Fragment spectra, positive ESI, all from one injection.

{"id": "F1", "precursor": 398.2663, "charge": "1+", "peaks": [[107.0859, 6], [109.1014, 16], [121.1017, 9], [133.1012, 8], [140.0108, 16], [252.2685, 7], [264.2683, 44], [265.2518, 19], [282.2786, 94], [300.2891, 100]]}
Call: Low-mass fragments fit 133.1012 C10H13+, 109.1014 C8H13+, 107.0859 C8H11+. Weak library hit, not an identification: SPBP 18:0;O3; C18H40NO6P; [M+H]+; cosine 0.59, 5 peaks. Retention 4.7 min.

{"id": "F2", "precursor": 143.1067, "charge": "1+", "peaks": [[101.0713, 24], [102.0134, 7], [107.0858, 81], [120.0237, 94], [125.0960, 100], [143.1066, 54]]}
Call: Low-mass fragments fit 125.0960 C8H13O+, 101.0713 C4H9N2O+. Retention 4.8 min.

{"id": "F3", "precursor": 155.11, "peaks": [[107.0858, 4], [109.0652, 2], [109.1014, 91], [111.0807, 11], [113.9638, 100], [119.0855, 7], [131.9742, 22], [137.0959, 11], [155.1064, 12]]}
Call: Not annotated. Retention 4.8 min.

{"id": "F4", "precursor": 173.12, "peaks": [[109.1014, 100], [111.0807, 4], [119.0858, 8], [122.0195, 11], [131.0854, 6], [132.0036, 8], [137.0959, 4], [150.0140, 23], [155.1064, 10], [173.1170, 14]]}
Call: Low-mass fragments fit 131.0854 C10H11+, 119.0858 C9H11+. Retention 4.8 min.

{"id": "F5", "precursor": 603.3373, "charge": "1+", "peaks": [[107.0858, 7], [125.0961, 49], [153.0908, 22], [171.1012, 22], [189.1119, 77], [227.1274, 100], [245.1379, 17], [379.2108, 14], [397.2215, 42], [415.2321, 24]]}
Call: Low-mass fragments fit 125.0961 C8H13O+, 107.0858 C8H11+. Retention 4.8 min.

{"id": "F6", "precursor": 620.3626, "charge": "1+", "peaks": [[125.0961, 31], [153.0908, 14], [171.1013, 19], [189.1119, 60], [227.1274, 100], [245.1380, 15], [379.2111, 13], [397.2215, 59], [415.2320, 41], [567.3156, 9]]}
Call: Low-mass fragments fit 125.0961 C8H13O+. Retention 4.8 min.

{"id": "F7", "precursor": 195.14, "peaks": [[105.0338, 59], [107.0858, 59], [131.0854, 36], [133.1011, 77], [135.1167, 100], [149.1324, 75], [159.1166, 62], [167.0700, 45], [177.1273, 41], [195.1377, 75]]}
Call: Low-mass fragments fit 107.0858 C8H11+. Retention 4.8 min.

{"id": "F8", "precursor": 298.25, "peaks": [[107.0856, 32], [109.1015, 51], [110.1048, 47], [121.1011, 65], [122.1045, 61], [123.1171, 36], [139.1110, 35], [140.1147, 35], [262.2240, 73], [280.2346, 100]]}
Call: Low-mass fragments fit 123.1171 C9H15+, 109.1015 C8H13+, 107.0856 C8H11+. Retention 4.8 min.

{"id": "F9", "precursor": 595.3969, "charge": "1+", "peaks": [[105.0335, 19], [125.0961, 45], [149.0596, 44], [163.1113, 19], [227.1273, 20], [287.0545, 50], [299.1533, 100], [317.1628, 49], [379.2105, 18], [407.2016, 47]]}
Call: Low-mass fragments fit 125.0961 C8H13O+. Retention 4.8 min.

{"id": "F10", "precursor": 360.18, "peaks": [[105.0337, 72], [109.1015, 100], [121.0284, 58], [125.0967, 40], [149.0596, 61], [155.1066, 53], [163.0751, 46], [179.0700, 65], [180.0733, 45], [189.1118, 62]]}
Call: Low-mass fragments fit 155.1066 C9H15O2+, 125.0967 C8H13O+, 109.1015 C8H13+. Retention 4.8 min.

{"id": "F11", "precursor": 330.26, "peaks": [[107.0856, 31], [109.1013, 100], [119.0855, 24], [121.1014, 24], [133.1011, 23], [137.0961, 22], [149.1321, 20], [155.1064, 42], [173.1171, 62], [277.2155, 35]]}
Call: Low-mass fragments fit 119.0855 C9H11+, 109.1013 C8H13+, 107.0856 C8H11+. Retention 4.8 min.

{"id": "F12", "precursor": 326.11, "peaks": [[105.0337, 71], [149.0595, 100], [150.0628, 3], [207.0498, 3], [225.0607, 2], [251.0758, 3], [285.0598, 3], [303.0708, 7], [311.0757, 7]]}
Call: Not annotated. Retention 4.8 min.

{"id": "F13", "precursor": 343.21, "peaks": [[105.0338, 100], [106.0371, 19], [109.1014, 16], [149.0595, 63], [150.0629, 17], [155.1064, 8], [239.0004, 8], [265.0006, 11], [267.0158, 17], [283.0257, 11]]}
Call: Low-mass fragments fit 155.1064 C9H15O2+, 109.1014 C8H13+. Retention 4.9 min.

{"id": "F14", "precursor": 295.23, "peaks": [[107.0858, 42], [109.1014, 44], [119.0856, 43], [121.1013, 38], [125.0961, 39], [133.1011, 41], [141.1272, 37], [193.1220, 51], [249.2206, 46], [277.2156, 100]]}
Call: Unassigned. Retention 4.9 min.

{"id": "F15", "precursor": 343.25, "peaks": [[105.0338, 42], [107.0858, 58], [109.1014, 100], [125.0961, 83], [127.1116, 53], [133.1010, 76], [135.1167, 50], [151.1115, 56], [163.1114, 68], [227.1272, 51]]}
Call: Low-mass fragments fit 151.1115 C10H15O+, 135.1167 C10H15+, 133.1010 C10H13+, 127.1116 C8H15O+, 125.0961 C8H13O+, 109.1014 C8H13+, 107.0858 C8H11+. Retention 4.9 min.

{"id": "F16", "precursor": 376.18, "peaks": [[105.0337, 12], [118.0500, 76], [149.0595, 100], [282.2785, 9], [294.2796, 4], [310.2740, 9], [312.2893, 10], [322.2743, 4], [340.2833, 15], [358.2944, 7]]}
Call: Low-mass fragments fit 118.0500 C4H8NO3+. Retention 4.9 min.

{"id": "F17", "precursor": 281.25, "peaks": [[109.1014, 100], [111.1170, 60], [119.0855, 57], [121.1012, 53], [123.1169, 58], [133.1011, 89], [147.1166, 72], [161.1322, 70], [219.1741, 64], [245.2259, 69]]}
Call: Unassigned. Retention 4.9 min.

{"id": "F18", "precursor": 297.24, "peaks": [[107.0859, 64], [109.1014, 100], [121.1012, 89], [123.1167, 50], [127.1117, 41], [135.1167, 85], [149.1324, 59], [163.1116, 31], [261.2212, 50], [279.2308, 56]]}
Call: Unknown. Retention 4.9 min.

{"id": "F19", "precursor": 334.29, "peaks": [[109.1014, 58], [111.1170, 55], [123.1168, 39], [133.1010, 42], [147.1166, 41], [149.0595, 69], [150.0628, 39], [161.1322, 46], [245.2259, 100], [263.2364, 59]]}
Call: Low-mass fragments fit 133.1010 C10H13+, 123.1168 C9H15+, 111.1170 C8H15+, 109.1014 C8H13+. Retention 4.9 min.

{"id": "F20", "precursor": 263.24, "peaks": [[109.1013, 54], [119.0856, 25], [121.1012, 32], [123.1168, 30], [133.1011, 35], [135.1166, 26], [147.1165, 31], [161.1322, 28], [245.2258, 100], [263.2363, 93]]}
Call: No annotation. Retention 4.9 min.

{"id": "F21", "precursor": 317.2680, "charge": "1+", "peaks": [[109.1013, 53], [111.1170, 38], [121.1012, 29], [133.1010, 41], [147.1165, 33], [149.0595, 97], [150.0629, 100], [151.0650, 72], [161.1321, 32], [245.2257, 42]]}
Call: Low-mass fragments fit 111.1170 C8H15+, 109.1013 C8H13+. Retention 4.9 min.

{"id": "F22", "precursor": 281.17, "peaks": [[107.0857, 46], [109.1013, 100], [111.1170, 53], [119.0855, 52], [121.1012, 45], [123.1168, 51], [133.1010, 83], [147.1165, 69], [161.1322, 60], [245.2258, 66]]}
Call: Low-mass fragments fit 133.1010 C10H13+, 123.1168 C9H15+, 119.0855 C9H11+, 111.1170 C8H15+, 109.1013 C8H13+, 107.0857 C8H11+. Retention 5.0 min.

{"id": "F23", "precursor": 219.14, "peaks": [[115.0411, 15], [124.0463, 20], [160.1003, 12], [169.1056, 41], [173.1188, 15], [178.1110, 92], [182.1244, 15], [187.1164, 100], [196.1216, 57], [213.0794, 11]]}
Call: No annotation. Retention 5.0 min.

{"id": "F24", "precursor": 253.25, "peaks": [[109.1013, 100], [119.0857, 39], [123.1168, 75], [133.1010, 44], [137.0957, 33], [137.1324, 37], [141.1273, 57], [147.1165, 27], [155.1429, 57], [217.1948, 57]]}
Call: No confident match or formula. Retention 5.0 min.

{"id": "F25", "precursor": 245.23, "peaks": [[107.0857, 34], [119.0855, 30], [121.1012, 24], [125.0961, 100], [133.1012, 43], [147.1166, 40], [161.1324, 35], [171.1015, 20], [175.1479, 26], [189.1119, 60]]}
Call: No annotation. Retention 5.0 min.

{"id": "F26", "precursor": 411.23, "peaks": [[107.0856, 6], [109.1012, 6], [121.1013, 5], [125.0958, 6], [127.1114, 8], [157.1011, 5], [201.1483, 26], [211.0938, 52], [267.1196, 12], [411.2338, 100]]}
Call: Low-mass fragments fit 157.1011 C12H13+, 125.0958 C8H13O+, 109.1012 C8H13+, 107.0856 C8H11+. Retention 5.0 min.

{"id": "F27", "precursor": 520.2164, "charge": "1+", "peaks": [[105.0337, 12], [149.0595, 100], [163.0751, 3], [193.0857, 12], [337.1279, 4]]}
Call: No annotation. Retention 5.0 min.

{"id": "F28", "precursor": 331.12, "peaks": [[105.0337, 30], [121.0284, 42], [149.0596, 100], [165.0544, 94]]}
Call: Unknown. Retention 5.0 min.

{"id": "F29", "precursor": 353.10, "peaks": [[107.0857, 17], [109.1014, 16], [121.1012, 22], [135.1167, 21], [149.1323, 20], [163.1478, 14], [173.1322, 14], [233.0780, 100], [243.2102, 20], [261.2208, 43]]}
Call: Low-mass fragments fit 149.1323 C11H17+, 135.1167 C10H15+, 109.1014 C8H13+, 107.0857 C8H11+. Retention 5.0 min.

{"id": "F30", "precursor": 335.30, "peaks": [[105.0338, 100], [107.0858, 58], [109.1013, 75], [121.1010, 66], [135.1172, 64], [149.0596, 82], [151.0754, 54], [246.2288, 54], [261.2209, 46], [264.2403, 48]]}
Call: Low-mass fragments fit 135.1172 C10H15+, 109.1013 C8H13+, 107.0858 C8H11+. Retention 5.0 min.

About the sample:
Organisms in the study include: Homo sapiens, Felis catus
Instrument: qExactive
Study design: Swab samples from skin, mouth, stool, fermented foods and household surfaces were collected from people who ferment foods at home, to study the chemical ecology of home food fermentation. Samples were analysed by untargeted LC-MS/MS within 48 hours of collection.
Extract: 70% methanol swab extract
Method: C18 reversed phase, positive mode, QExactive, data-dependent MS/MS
Title: Fermentation Festival Samples GNPS
